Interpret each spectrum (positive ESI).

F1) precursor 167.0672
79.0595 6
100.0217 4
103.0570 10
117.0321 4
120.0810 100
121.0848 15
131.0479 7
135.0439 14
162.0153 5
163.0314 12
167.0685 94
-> Likely inorganic or metal-containing ion. This scan alone may not settle the call. (p = 0.59). Retention time: 0.5 min.

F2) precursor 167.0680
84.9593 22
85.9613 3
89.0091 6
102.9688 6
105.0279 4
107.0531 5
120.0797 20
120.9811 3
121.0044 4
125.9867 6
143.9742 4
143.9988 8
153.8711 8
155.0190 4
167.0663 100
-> Likely inorganic or metal-containing ion. This scan alone may not settle the call. (p = 0.78). Retention time: 0.6 min.

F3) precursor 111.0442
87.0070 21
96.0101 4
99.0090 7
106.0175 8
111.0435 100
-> Best ion formula, uncertain: C6H7O2+. This scan alone may not settle the call. Retention time: 0.6 min.

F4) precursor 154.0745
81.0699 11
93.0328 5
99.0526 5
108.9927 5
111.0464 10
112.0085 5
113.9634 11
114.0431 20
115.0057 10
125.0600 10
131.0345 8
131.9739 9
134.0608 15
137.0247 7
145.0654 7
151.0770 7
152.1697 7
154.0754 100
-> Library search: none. No formula scored well. Small ions: 125.0600 C7H9O2+, 81.0699 C6H9+. Retention time: 0.7 min.

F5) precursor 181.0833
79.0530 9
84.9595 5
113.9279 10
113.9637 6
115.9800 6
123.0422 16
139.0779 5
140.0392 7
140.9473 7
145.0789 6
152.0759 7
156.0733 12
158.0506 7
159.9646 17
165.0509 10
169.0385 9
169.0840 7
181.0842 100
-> Best ion formula, uncertain: C8H14NaO3+. This ion alone may not settle the call. Retention time: 0.7 min.

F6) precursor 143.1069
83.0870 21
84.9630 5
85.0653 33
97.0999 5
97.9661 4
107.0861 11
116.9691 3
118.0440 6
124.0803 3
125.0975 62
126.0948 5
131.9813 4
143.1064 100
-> Ion formula C8H15O2+; adduct and structure open. This scan alone may not settle the call. Retention time: 0.9 min.

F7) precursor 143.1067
81.0715 3
83.0508 2
83.0842 3
85.0639 21 C5H9O+
86.0676 2
97.1028 17
107.0860 20 C8H11+
108.0899 3
115.0345 3
125.0233 2
125.0959 53 C8H13O+
126.0992 4
130.0628 2
143.1067 100 C8H15O2+ (precursor)
-> C8H15O2+; most likely C8H14O2 as [M+H]+. No structure assigned. This scan alone may not settle the call. (p = 0.92). Retention time: 0.9 min.
Possible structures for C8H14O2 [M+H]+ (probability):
0.09 gamma-Octanolactone, CCCCC1CCC(=O)O1
0.04 3,6-Octanedione, CCC(=O)CCC(=O)CC
0.03 6-methylheptane-2,5-dione, CC(=O)CCC(=O)C(C)C
0.03 3-methylheptane-2,6-dione, CC(=O)CCC(C)C(C)=O
0.03 2,5-Octanedione, CCCC(=O)CCC(C)=O
0.78 something else

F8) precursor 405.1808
163.0751 7 C10H11O2+
173.0099 6
199.0641 47 C12H9NO2+•
200.0668 8
217.0506 8 C12H9O4+
217.0760 88 C15H9N2+
218.0827 7
227.0628 6
235.0870 25 C15H11N2O+
245.0691 100 C13H11NO4+•
263.0786 96
264.0797 6
271.0838 6
286.1023 9
337.1363 9
341.1671 10
359.1709 35
405.1768 8 C24H25N2O4+ (precursor)
-> Best ion formula, uncertain: C24H25N2O4+. This scan alone may not settle the call. (p = 0.82). Retention time: 0.9 min.

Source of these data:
Sample origin: Homo sapiens
Mass spectrometer: maXis
This injection: material: feces
Project: Danone fermentation study
Repository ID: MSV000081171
